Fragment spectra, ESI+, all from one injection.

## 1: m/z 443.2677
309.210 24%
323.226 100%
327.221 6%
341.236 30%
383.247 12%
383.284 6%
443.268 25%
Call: Losses from the precursor: C2H4O2 to 383.247. Formula candidates: C20H45O6P2+ (97% of fragment height). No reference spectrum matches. RT = 191 s

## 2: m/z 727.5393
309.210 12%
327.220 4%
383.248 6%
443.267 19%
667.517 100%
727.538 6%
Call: Losses from the precursor: C2H4O2 to 667.517. Formula candidates: C40H76N2O7P+ (96% of fragment height). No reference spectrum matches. RT = 194 s

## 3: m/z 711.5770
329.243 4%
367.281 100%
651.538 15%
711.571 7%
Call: Tentatively the lipid MG 17:0 (C20H40O4, [2M+Na]+). This ion alone may not settle the call. Confidence 0.63. RT = 194 s

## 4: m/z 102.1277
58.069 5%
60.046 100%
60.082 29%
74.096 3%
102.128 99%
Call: Best ion formula, uncertain: C6H16N+. RT = 216 s

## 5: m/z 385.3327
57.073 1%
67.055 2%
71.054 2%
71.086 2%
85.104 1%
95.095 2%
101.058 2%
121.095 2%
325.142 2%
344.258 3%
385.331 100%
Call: The ion is C23H45O4+. This ion alone may not settle the call. RT = 209 s

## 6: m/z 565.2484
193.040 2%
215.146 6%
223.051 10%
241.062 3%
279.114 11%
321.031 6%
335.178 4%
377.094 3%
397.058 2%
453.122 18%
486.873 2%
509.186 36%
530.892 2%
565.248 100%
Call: Best ion formula, uncertain: C29H43O7P2+. Confidence 0.58. RT = 210 s.
Annotated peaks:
- m/z 241.062 C11H14O4P+
- m/z 377.094 C15H23O7P2+ (loss of C14H20)
- m/z 397.058 C17H19O7P2+ (loss of C12H24)
- m/z 453.122 C21H27O7P2+ (loss of C8H16)
- m/z 509.186 C25H35O7P2+ (loss of C4H8)
- m/z 565.248 precursor

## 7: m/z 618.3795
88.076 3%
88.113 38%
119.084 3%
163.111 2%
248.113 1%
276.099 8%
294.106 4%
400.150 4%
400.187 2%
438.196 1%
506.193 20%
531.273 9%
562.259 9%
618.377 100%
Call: Small ions: 88.113 C5H14N+, 88.076 C4H10NO+. No confident formula. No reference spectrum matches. RT = 210 s

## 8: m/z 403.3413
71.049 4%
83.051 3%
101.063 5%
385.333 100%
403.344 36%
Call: Tentatively [3-hydroxy-2,2-bis(hydroxymethyl)propyl] octadecanoate, CCCCCCCCCCCCCCCCCC(=O)OCC(CO)(CO)CO or a related isomer (C23H46O5, [M+H]+). Class: Fatty Acyls. Confidence 0.51. RT = 209 s.
Annotated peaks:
- m/z 385.333 C23H45O4+ (loss of H2O)
- m/z 403.344 precursor
Chance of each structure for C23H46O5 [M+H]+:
- [3-hydroxy-2,2-bis(hydroxymethyl)propyl] octadecanoate, CCCCCCCCCCCCCCCCCC(=O)OCC(CO)(CO)CO (0.22)
- CC(CCC(C(=O)OCC(CO)(CO)CO)C(C)CC(C)(C)C)CC(C)(C)C (0.06)
- something else (0.72)

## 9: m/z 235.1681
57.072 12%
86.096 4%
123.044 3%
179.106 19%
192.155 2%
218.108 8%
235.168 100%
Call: Losses from the precursor: C4H8 to 179.106. Small ions: 86.096 C5H12N+. Often a marker: 86.096 (leucine or isoleucine immonium); isomers are possible. No confident formula. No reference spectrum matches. RT = 208 s

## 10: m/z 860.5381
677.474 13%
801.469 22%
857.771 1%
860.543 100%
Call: Probably PC 38:6;O2, C46H80NO10P, as [M+Na]+. Confidence 0.73. RT = 194 s.
Annotated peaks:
- m/z 801.469 C43H71NaO10P+ (loss of C3H9N)
- m/z 860.543 precursor

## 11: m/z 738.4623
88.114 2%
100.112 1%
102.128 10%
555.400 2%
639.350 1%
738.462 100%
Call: Small ions: 102.128 C6H16N+, 100.112 C6H14N+. Formula candidates: C36H68NO14+ (84% of fragment height). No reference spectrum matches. RT = 210 s

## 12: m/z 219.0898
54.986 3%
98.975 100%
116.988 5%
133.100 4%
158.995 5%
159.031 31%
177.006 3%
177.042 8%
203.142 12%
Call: Reads as metal adduct ion. Confidence 0.71. RT = 216 s

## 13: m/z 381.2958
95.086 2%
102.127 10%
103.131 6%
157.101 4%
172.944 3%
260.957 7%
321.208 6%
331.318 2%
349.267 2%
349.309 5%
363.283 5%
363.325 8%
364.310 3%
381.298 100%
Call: Best ion formula, uncertain: C21H42NaO4+. This ion alone may not settle the call. RT = 206 s

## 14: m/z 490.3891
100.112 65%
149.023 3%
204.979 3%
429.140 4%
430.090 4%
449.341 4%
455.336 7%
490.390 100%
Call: Best ion formula, uncertain: C30H52NO4+. Confidence 0.51. RT = 215 s.
Annotated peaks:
- m/z 100.112 C6H14N+
- m/z 490.390 precursor

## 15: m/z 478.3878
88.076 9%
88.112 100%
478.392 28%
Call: Best ion formula, uncertain: C29H52NO4+. A better scan would help confirm this. Confidence 0.84. RT = 209 s.
Annotated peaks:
- m/z 88.076 C4H10NO+
- m/z 88.112 C5H14N+
- m/z 478.392 precursor

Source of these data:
Run type: pooled QC
Title: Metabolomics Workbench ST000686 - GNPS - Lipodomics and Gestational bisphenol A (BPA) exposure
Keywords: Metabolomics Workbench, ST000686, MS analysis
